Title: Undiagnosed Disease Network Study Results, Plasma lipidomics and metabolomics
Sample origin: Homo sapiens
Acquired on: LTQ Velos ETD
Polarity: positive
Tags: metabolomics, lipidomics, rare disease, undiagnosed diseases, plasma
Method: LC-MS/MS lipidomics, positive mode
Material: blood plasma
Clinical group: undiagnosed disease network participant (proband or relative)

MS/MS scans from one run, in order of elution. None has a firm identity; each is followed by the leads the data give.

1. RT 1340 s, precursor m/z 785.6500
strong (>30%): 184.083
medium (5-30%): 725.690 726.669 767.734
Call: Tentatively the lipid SM 40:2;O2 (C45H89N2O6P, [M+H]+). A better scan would help confirm this. (p = 0.69).
Peaks: 184.083 C8H12N2O3+•

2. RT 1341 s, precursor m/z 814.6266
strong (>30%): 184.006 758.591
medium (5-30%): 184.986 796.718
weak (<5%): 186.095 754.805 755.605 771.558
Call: Ion formula probably C46H89NO8P+. A better scan would help confirm this.

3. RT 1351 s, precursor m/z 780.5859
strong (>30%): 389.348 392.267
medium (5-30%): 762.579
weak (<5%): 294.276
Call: Ion formula probably C45H83NO7P+. Class: Glycerophospholipids. (p = 0.74).
Peaks: 762.579 C45H81NO6P+

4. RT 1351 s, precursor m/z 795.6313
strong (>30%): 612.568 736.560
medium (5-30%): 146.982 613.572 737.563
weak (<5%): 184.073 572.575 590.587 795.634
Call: C44H89N2NaO6P+; most likely C44H89N2O6P as [M+Na]+. No structure assigned. Class: Sphingolipids. (p = 0.78).
Peaks: 146.982 C2H5NaO4P+ | 736.560 C41H80NNaO6P+ | 795.634 C44H89N2NaO6P+ precursor

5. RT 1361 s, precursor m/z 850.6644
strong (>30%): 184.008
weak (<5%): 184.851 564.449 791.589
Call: Ion formula C50H93NO7P+; adduct and structure open. A better scan would help confirm this.

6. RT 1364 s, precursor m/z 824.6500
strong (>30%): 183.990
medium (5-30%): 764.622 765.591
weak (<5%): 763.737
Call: Ion formula probably C48H91NO7P+. A better scan would help confirm this. (p = 0.79).
Peaks: 183.990 C7H5O4P+•

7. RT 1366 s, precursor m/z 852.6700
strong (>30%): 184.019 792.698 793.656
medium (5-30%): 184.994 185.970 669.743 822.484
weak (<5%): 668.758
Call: Ion formula probably C50H93NO7P+. What was isolated is the M+2 isotope of that ion.

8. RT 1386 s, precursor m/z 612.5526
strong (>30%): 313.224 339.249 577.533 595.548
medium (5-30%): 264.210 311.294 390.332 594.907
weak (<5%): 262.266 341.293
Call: Ion formula probably C37H74NO5+.

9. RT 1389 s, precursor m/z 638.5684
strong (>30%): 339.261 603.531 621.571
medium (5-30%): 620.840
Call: Ion formula C39H76NO5+; adduct and structure open.

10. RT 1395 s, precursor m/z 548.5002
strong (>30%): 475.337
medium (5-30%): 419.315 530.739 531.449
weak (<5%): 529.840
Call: Ion formula C35H66NO3+; adduct and structure open. A better scan would help confirm this. Some main peaks are unassigned, so the spectrum may be mixed.

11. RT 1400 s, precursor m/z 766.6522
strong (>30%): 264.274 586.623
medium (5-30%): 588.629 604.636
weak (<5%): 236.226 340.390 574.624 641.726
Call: Ion formula C46H88NO7+; adduct and structure open. A better scan would help confirm this.

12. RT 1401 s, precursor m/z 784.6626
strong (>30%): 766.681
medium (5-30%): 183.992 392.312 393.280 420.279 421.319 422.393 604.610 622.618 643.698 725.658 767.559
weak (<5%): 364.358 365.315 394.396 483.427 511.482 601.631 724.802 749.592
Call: Ion formula probably C46H90NO8+. Some main peaks are unassigned, so the spectrum may be mixed.

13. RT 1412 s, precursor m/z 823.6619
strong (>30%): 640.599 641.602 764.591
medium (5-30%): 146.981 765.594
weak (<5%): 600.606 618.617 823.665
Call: C46H93N2NaO6P+; most likely C46H93N2O6P as [M+Na]+. No structure assigned. Class: Sphingolipids. (p = 0.90).
Peaks: 146.981 C2H5NaO4P+ | 764.591 C43H84NNaO6P+ | 823.665 C46H93N2NaO6P+ precursor

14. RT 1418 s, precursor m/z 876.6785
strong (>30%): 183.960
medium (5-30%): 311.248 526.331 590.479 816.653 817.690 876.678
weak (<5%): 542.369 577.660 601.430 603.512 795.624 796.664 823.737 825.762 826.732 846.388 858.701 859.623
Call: Ion formula probably C52H95NO7P+. A better scan would help confirm this.

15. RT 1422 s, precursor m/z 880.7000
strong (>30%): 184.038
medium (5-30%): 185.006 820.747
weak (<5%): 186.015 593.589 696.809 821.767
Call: Ion formula probably C52H97NO7P+. What was isolated is the M+2 isotope of that ion.

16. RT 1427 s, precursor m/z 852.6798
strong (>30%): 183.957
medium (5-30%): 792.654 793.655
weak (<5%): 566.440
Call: Ion formula probably C50H95NO7P+. A better scan would help confirm this.

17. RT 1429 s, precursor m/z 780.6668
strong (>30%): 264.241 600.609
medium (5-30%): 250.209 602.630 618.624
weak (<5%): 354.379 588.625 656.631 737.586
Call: Ion formula C47H90NO7+; adduct and structure open. A better scan would help confirm this.

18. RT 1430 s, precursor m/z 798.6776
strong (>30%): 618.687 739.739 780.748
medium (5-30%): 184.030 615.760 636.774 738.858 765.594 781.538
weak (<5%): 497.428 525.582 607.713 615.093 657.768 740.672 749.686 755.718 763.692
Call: Ion formula probably C47H92NO8+. A better scan would help confirm this.

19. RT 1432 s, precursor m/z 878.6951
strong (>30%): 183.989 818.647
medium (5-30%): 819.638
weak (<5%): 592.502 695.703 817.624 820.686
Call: Ion formula probably C52H97NO7P+. A better scan would help confirm this.
